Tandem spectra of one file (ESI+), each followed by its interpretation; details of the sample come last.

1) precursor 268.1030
{136.0606, 1000} <C5H6N5+ protonated adenine>
{137.0446, 744} <C5H5N4O+ (C5H9NO3 lost)>
{268.1031, 469} <precursor>
Call: [M+H]+ of C10H13N5O4, probably Adenosine, Nc1ncnc2c1ncn2C1OC(CO)C(O)C1O. RT = 41 s.
Structure candidates for C10H13N5O4 [M+H]+, most likely first: Adenosine, Nc1ncnc2c1ncn2C1OC(CO)C(O)C1O (0.82); none of these (0.18)

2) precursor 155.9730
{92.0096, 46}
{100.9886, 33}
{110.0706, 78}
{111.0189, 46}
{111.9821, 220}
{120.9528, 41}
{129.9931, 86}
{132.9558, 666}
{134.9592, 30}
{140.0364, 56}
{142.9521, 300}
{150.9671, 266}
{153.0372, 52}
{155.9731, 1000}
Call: Likely inorganic or metal-containing ion. RT = 41 s

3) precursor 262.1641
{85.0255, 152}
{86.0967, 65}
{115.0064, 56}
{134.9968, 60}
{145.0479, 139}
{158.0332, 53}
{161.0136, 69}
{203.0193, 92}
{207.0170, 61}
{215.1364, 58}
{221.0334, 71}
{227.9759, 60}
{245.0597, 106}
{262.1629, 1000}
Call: Tentative composition C12H24NO5+. This spectrum alone may not be enough to confirm it. RT = 41 s

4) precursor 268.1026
{136.0607, 1000} <C5H6N5+ protonated adenine>
{137.0446, 802} <C5H5N4O+ (C5H9NO3 lost)>
{268.1026, 431} <precursor>
Call: [M+H]+ of C10H13N5O4, probably Adenosine, Nc1ncnc2c1ncn2C1OC(CO)C(O)C1O. RT = 42 s.
Structure candidates for C10H13N5O4 [M+H]+, most likely first: Adenosine, Nc1ncnc2c1ncn2C1OC(CO)C(O)C1O (0.82); none of these (0.18)

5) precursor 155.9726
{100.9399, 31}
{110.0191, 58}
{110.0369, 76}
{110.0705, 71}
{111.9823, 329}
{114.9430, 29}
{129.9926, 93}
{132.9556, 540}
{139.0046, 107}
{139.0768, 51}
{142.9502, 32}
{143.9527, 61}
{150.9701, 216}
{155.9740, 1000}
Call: Likely inorganic or metal-containing ion. RT = 42 s

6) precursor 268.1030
{136.0606, 1000} <C5H6N5+ protonated adenine>
{137.0448, 817} <C5H5N4O+ (C5H9NO3 lost)>
{138.0472, 46}
{268.1023, 461} <precursor>
Call: [M+H]+ of C10H13N5O4, probably Adenosine, Nc1ncnc2c1ncn2C1OC(CO)C(O)C1O. Likely class: Purine nucleosides. RT = 43 s.
Structure candidates for C10H13N5O4 [M+H]+, most likely first: Adenosine, Nc1ncnc2c1ncn2C1OC(CO)C(O)C1O (0.82); none of these (0.18)

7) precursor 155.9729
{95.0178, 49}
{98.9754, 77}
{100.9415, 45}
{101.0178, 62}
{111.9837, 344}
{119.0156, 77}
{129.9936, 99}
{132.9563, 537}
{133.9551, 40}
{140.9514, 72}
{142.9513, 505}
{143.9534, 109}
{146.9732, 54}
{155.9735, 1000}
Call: Likely inorganic or metal-containing ion. RT = 44 s

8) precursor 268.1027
{119.0348, 43} <C5H3N4+ (C5H11NO4 lost)>
{136.0606, 1000} <C5H6N5+ protonated adenine>
{137.0439, 763} <C5H5N4O+ (C5H9NO3 lost)>
{268.1028, 480} <precursor>
Call: [M+H]+ of C10H13N5O4, probably Adenosine, Nc1ncnc2c1ncn2C1OC(CO)C(O)C1O. RT = 44 s.
Structure candidates for C10H13N5O4 [M+H]+, most likely first: Adenosine, Nc1ncnc2c1ncn2C1OC(CO)C(O)C1O (0.82); none of these (0.18)

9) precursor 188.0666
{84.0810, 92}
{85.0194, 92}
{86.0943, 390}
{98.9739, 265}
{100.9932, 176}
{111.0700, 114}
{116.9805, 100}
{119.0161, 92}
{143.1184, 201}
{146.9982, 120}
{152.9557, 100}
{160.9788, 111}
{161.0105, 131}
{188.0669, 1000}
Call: The ion is C9H11NNaO2+. Another ion of the same compound would help confirm this. RT = 46 s

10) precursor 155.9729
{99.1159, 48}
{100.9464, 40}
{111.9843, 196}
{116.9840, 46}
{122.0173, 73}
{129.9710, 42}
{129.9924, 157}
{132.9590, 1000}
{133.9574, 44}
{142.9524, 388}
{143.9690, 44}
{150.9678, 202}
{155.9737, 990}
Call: Likely inorganic or metal-containing ion. RT = 47 s

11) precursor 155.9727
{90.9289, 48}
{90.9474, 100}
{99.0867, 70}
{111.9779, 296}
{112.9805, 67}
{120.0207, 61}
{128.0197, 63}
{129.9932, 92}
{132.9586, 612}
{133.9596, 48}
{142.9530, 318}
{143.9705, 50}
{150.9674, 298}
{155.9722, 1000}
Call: Likely inorganic or metal-containing ion. RT = 47 s

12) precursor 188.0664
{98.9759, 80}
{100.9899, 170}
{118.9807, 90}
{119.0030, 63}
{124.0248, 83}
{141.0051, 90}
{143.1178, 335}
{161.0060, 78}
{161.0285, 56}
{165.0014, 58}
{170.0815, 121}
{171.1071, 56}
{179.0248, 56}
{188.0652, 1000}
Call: Not annotated. RT = 48 s

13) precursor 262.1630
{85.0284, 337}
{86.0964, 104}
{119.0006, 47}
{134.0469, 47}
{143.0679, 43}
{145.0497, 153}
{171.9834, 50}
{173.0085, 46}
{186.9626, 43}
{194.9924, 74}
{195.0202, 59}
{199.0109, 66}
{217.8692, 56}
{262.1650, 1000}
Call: Small ions: 86.0964 C5H12N+, 85.0284 C4H5O2+. Possible markers: 86.0964 (leucine or isoleucine immonium). RT = 49 s

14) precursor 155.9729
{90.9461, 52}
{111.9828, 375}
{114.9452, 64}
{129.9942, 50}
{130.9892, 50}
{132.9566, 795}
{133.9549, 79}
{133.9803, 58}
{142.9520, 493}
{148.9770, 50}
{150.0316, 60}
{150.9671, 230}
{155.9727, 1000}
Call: Likely inorganic or metal-containing ion. RT = 49 s

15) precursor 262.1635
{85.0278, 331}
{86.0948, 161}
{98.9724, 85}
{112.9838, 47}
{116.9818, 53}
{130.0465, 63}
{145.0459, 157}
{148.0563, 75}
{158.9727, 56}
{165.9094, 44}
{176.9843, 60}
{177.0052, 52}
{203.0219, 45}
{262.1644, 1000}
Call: Tentative composition C12H24NO5+. This scan alone may not settle the call. RT = 50 s

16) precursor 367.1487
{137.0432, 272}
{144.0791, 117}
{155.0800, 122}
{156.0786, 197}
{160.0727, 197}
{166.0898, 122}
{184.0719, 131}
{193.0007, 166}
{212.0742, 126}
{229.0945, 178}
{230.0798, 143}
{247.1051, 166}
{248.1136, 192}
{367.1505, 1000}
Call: Tentative formulas, best first: C17H23N2O7+ (78% of fragment height). RT = 50 s

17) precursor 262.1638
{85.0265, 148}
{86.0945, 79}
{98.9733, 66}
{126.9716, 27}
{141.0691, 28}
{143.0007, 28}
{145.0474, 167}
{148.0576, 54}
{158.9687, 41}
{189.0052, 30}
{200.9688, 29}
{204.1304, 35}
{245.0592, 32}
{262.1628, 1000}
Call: Tentative composition C12H24NO5+. RT = 51 s

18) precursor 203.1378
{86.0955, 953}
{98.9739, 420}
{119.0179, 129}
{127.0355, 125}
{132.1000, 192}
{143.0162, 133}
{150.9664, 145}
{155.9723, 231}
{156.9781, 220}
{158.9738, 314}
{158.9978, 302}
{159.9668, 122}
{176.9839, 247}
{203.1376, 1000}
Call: Tentative composition C9H19N2O3+. This scan alone may not settle the call. Some main peaks are unassigned, so the spectrum may be mixed. RT = 51 s

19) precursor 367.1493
{144.0810, 246} <C10H10N+>
{156.0785, 172}
{182.0578, 115} <C12H8NO+ (C5H15NO6 lost)>
{188.0690, 109} <C11H10NO2+ (C6H13NO5 lost)>
{194.0588, 153} <C13H8NO+ (C4H15NO6 lost)>
{203.0794, 109} <C11H11N2O2+ (C6H12O5 lost)>
{205.0990, 123} <C16H13+ (CH10N2O7 lost)>
{229.0962, 128} <C13H13N2O2+ (C4H10O5 lost)>
{230.0799, 656} <C13H12NO3+ (C4H11NO4 lost)>
{247.1078, 489} <C13H15N2O3+ (C4H8O4 lost)>
{258.1145, 186}
{307.0838, 180}
{332.1039, 117}
{367.1452, 1000} <precursor>
Call: [M+H]+ of C17H22N2O7; a weak lead is Tryptophan 2-C-mannoside, NC(Cc1c(C2OC(CO)C(O)C(O)C2O)[nH]c2ccccc12)C(=O)O or something close to it. This scan alone may not settle the call. RT = 51 s.
Structure candidates for C17H22N2O7 [M+H]+, most likely first: Tryptophan 2-C-mannoside, NC(Cc1c(C2OC(CO)C(O)C(O)C2O)[nH]c2ccccc12)C(=O)O (0.28); none of these (0.72)

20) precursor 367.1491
{130.0667, 137}
{132.0802, 173} <C9H10N+>
{144.0813, 182}
{156.0757, 237}
{182.0598, 335} <C12H8NO+ (C5H15NO6 lost)>
{184.0715, 145}
{188.0658, 137}
{202.0883, 148}
{230.0771, 888}
{231.0886, 176} <C16H11N2+ (CH12O7 lost)>
{247.1084, 341}
{331.1310, 168}
{350.1263, 173}
{367.1495, 1000} <precursor>
Call: [M+H]+ of C17H22N2O7; a weak lead is Tryptophan 2-C-mannoside, NC(Cc1c(C2OC(CO)C(O)C(O)C2O)[nH]c2ccccc12)C(=O)O or something close to it. This scan alone may not settle the call. RT = 52 s.
Structure candidates for C17H22N2O7 [M+H]+, most likely first: Tryptophan 2-C-mannoside, NC(Cc1c(C2OC(CO)C(O)C(O)C2O)[nH]c2ccccc12)C(=O)O (0.28); none of these (0.72)

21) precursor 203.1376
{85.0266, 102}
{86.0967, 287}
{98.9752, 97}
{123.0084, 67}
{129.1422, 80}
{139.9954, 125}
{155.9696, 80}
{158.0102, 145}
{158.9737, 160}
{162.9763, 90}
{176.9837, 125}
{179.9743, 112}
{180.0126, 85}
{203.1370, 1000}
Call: Tentative composition C9H19N2O3+. This scan alone may not settle the call. RT = 52 s

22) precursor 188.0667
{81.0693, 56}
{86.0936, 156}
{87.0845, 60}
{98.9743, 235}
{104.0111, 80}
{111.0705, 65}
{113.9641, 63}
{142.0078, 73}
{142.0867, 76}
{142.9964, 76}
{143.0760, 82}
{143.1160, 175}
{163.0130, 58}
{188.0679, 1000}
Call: The ion is C9H11NNaO2+. Another ion of the same compound would help confirm this. RT = 53 s

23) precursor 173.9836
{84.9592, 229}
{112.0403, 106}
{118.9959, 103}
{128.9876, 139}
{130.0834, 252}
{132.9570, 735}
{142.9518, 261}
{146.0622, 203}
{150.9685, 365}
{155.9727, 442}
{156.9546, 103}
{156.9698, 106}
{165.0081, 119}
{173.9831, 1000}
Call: Neutral losses: H2O to 155.9727. RT = 54 s

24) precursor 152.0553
{91.0386, 41}
{104.0584, 55}
{110.0339, 44} <C4H4N3O+ (CH2N2 lost)>
{110.9753, 37}
{114.9439, 42}
{132.9579, 65}
{134.9922, 30}
{135.0287, 504} <C5H3N4O+ (NH3 lost)>
{135.0612, 46}
{152.0547, 1000} <precursor>
Call: Tentative composition C5H6N5O+. This scan alone may not settle the call. RT = 54 s

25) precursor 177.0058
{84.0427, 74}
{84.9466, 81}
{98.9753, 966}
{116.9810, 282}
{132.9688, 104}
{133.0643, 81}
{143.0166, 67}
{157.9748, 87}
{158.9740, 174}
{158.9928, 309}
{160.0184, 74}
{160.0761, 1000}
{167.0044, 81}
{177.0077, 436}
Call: Likely inorganic or metal-containing ion. This scan alone may not settle the call. RT = 54 s

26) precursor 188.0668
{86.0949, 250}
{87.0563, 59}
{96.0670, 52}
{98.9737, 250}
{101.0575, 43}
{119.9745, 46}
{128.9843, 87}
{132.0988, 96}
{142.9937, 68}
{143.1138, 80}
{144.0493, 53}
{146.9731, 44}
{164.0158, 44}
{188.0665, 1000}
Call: Tentative composition C9H11NNaO2+. Another ion of the same compound would help confirm this. RT = 54 s

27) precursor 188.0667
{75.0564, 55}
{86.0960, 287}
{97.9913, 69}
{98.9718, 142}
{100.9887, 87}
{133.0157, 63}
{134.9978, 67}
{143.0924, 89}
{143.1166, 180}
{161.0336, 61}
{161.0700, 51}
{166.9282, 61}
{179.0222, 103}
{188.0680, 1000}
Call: Tentative composition C9H11NNaO2+. Another ion of the same compound would help confirm this. RT = 55 s

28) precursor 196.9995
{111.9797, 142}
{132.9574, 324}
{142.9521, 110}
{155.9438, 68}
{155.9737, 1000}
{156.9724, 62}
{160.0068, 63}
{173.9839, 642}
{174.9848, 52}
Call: Likely inorganic or metal-containing ion. RT = 55 s

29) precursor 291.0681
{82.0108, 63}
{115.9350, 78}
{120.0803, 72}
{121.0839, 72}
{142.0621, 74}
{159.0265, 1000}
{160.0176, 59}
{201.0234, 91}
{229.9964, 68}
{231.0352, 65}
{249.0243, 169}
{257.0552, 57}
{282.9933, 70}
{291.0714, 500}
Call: Neutral losses: C5H8O4 to 159.0265. Small ions: 121.0839 C5H13O3+. RT = 55 s

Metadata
Species: Mus musculus
MS platform: maXis
This injection: health: autism spectrum disorder model
Dataset: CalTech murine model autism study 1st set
